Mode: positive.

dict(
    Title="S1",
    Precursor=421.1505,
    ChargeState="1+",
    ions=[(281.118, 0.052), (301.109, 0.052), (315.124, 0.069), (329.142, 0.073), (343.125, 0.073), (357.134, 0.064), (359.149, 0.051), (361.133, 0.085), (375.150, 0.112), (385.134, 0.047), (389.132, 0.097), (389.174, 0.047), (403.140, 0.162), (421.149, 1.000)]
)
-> Tentative composition C21H25O9+. A better scan would help confirm this. Elutes at 239 s.

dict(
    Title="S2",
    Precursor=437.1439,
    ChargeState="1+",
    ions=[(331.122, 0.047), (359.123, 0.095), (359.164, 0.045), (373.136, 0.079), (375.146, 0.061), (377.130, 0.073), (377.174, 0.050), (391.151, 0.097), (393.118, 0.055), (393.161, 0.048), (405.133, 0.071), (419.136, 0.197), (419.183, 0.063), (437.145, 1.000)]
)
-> Tentative composition C21H25O10+. A better scan would help confirm this. Elutes at 204 s.

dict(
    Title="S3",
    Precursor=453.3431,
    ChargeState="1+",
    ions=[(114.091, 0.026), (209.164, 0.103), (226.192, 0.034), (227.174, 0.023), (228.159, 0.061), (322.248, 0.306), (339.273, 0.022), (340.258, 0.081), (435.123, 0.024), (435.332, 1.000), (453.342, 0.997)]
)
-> [M+H]+ of C24H44N4O4; best candidate, uncertain: O=C1CCCCCNC(=O)CCCCCNC(=O)CCCCCNC(=O)CCCCCN1. Confidence 0.63. Elutes at 231 s.
Structure candidates for C24H44N4O4 [M+H]+, most likely first: O=C1CCCCCNC(=O)CCCCCNC(=O)CCCCCNC(=O)CCCCCN1: 63%; something else: 37%
Fragment ions: m/z 453.342 C24H45N4O4+ precursor; m/z 435.332 C24H43N4O3+; m/z 340.258 C18H34N3O3+; m/z 322.248 C18H32N3O2+; m/z 228.159 C12H22NO3+; m/z 209.164 C12H21N2O+

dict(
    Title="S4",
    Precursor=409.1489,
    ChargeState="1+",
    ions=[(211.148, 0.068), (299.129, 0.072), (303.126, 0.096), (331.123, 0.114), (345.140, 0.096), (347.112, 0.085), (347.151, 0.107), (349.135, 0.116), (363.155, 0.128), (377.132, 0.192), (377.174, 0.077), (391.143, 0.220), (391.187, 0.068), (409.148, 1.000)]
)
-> The ion is C20H25O9+. A better scan would help confirm this. Elutes at 236 s.

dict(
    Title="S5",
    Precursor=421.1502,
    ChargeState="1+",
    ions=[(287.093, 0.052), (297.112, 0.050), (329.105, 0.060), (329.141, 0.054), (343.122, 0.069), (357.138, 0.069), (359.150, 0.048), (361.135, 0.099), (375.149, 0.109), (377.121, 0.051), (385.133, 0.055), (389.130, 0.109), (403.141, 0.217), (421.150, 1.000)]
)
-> Tentative composition C22H21N4O5+. A better scan would help confirm this. Elutes at 226 s.

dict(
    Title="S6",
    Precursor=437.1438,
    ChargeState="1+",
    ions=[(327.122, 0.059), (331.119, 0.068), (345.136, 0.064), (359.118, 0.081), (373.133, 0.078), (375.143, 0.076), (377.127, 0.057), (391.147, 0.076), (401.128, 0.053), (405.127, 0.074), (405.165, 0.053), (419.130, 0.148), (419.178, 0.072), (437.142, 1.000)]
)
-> Tentative composition C21H25O10+. Elutes at 225 s.

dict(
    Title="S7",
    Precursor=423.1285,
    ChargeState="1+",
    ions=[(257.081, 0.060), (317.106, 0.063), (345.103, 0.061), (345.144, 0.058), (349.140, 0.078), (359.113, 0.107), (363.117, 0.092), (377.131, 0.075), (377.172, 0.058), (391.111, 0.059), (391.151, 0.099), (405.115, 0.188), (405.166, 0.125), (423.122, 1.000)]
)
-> Precursor loses CH2O2 + H2O to 359.113. Elutes at 202 s.

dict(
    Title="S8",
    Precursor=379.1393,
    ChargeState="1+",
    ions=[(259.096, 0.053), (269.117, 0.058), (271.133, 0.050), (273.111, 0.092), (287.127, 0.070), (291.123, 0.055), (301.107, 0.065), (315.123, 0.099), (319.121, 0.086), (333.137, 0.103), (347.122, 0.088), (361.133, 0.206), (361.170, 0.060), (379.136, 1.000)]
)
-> Tentative composition C19H23O8+. A better scan would help confirm this. Elutes at 232 s.

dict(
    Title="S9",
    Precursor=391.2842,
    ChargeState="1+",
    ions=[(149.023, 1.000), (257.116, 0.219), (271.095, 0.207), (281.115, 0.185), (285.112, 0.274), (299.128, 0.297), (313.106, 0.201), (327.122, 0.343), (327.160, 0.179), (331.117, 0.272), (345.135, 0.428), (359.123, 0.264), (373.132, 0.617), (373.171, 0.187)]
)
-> Tentative composition C24H39O4+. Elutes at 228 s.

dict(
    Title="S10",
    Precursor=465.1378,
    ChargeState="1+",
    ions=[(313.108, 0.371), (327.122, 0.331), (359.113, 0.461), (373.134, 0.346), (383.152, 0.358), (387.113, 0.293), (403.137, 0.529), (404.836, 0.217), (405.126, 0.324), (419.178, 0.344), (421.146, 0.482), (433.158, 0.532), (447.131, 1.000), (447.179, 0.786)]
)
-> Precursor loses CO2 to 421.146. Elutes at 227 s.

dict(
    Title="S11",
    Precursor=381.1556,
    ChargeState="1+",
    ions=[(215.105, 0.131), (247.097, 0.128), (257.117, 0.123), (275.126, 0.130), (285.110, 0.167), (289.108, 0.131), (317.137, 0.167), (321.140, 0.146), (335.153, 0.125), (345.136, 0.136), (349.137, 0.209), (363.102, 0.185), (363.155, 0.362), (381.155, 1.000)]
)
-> C19H25O8+; most likely C19H24O8 as [M+H]+. No structure assigned. Elutes at 242 s.

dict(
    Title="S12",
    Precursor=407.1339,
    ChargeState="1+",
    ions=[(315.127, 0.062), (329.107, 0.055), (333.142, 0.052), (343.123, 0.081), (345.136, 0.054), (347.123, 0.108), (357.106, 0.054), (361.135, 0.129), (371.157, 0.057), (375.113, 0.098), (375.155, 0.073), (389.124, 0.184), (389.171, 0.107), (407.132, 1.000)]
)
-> Tentative composition C20H23O9+. A better scan would help confirm this. Elutes at 208 s.

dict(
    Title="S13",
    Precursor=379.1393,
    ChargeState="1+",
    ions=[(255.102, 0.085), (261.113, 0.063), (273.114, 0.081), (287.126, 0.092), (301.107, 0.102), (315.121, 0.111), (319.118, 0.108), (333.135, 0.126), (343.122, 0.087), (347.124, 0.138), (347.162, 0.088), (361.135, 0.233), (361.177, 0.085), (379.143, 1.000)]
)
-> Precursor loses C2H4O2 to 319.118. Elutes at 222 s.

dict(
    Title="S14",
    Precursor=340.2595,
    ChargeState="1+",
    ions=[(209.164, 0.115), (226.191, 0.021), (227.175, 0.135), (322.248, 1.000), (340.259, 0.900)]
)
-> [M+H]+ of C18H33N3O3, probably O=C1CCCCCNC(=O)CCCCCNC(=O)CCCCCN1. Likely class: Lactams. Confidence 0.75. Elutes at 196 s.
Structure candidates for C18H33N3O3 [M+H]+, most likely first: O=C1CCCCCNC(=O)CCCCCNC(=O)CCCCCN1: 75%; something else: 25%
Fragment ions: m/z 340.259 C18H34N3O3+ precursor; m/z 322.248 C18H32N3O2+; m/z 227.175 C12H23N2O2+; m/z 209.164 C12H21N2O+

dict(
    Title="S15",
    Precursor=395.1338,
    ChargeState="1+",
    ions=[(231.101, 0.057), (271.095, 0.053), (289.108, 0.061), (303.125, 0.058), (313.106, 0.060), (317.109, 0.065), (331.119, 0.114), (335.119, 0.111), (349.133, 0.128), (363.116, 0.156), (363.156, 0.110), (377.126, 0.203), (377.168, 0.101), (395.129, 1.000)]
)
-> No confident match or formula. Elutes at 214 s.

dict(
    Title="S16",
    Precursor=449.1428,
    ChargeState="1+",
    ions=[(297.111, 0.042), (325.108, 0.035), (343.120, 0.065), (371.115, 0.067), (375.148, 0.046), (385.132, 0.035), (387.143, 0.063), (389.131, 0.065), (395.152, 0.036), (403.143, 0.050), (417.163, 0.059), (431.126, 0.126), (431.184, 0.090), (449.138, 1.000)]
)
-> Unassigned. Elutes at 237 s.

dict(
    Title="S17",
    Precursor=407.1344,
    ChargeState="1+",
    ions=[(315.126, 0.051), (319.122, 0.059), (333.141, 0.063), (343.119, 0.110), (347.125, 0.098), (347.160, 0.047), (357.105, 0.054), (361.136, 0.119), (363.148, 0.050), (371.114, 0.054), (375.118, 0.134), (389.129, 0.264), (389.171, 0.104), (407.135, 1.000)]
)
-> Precursor loses 2 H2O to 371.114. Elutes at 190 s.

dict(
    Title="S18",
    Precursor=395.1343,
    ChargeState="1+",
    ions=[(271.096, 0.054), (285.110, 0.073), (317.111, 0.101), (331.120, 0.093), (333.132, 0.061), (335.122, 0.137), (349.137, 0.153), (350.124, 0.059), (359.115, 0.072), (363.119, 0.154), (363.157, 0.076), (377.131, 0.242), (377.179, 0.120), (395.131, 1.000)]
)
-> Tentative composition C19H23O9+. A better scan would help confirm this. Elutes at 200 s.

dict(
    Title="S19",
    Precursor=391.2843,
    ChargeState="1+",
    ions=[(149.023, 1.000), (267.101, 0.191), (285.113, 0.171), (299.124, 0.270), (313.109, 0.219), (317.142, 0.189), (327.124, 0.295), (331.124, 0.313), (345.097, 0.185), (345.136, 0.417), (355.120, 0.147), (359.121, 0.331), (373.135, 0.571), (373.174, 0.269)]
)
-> Tentative composition C24H39O4+. Elutes at 218 s.

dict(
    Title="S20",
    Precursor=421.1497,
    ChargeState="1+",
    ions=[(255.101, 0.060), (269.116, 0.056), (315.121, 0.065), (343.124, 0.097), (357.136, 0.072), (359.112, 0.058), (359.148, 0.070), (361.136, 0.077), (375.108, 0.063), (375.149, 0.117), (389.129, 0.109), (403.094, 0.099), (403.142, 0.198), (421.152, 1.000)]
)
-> Precursor loses C2H6O to 375.108. Elutes at 213 s.

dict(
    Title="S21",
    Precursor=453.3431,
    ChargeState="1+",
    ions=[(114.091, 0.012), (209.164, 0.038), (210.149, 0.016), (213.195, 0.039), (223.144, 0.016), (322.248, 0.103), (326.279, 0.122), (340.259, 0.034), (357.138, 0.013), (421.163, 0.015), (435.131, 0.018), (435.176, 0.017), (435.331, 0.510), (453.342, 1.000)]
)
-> C24H45N4O4+; most likely C24H44N4O4 as [M+H]+. No structure assigned. Likely class: Lactams. Confidence 0.95. Elutes at 243 s.
Structure candidates for C24H44N4O4 [M+H]+, most likely first: O=C1CCCCCNC(=O)CCCCCNC(=O)CCCCCNC(=O)CCCCCN1: 19%; O=C1CCCCC(=O)NCCCCCCNC(=O)CCCCC(=O)NCCCCCCN1: 12%; something else: 69%
Fragment ions: m/z 453.342 C24H45N4O4+ precursor; m/z 435.331 C24H43N4O3+; m/z 326.279 C18H36N3O2+; m/z 322.248 C18H32N3O2+; m/z 213.195 C12H25N2O+; m/z 209.164 C12H21N2O+

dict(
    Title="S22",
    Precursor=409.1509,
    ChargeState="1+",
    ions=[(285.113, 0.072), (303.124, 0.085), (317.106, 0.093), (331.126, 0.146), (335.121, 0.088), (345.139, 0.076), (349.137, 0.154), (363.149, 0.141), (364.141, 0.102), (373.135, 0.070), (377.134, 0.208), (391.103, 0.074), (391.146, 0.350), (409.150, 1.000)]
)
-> Unknown. Elutes at 211 s.

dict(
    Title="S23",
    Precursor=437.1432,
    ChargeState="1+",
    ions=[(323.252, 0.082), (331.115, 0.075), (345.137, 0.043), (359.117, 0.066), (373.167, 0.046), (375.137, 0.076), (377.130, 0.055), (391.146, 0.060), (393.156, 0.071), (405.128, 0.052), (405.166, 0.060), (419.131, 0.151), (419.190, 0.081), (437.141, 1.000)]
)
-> Tentative composition C21H25O10+. Elutes at 235 s.

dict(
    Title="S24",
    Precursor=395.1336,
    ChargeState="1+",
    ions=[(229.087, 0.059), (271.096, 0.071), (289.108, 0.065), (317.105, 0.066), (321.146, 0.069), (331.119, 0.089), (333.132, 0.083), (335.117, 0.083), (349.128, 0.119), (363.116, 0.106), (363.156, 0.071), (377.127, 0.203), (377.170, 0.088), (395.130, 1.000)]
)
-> Precursor loses CH2O2 to 349.128. Elutes at 227 s.

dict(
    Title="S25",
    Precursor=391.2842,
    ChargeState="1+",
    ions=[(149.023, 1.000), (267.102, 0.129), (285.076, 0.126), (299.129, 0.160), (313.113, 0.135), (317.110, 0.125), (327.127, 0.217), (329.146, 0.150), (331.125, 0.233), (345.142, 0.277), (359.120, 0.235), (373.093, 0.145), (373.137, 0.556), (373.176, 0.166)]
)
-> Tentative composition C24H39O4+. Elutes at 190 s.

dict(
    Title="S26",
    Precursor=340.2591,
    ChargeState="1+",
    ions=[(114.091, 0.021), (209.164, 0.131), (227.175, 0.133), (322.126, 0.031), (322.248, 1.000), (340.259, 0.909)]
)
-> [M+H]+ of C18H33N3O3, probably O=C1CCCCCNC(=O)CCCCCNC(=O)CCCCCN1. Likely class: Lactams. Confidence 0.75. Elutes at 194 s.
Structure candidates for C18H33N3O3 [M+H]+, most likely first: O=C1CCCCCNC(=O)CCCCCNC(=O)CCCCCN1: 75%; something else: 25%
Fragment ions: m/z 340.259 C18H34N3O3+ precursor; m/z 322.248 C18H32N3O2+; m/z 227.175 C12H23N2O2+; m/z 209.164 C12H21N2O+

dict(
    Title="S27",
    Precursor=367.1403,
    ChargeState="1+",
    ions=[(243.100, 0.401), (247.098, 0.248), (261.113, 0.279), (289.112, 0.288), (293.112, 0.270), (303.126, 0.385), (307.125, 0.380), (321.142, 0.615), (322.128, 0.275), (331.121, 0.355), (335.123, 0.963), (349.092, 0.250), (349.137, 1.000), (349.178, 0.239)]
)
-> No confident match or formula. Elutes at 209 s.

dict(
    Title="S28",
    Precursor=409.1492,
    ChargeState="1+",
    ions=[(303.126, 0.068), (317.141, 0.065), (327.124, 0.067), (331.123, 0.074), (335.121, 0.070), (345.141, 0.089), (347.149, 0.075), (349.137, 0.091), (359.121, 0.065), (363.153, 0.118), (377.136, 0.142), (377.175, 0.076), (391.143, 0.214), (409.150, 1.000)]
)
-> Tentative composition C20H25O9+. Elutes at 233 s.

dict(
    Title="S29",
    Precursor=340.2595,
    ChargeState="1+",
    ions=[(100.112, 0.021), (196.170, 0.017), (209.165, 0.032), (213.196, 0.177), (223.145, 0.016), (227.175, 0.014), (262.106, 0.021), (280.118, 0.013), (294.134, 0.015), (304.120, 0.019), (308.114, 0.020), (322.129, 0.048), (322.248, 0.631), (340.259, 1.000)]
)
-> C18H34N3O3+; most likely C18H33N3O3 as [M+H]+. No structure assigned. Confidence 0.89. Elutes at 211 s.
Structure candidates for C18H33N3O3 [M+H]+, most likely first: O=C1CCCCCNC(=O)CCCCC(=O)NCCCCCCN1 (in silico): 17%; O=C1CCCCCNC(=O)CCCCCNC(=O)CCCCCN1: 12%; something else: 71%
Fragment ions: m/z 340.259 C18H34N3O3+ precursor; m/z 322.248 C18H32N3O2+; m/z 213.196 C12H25N2O+; m/z 209.165 C12H21N2O+

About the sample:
Source given for the study: environmental samples
Instrument: Q Exactive
Sample: material: deep seawater dissolved organic matter; setting: Eastern Tropical North Pacific, deep water (>500 m)
Dataset: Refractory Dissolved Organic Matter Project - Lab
Keywords: dissolved organic matter
Accession: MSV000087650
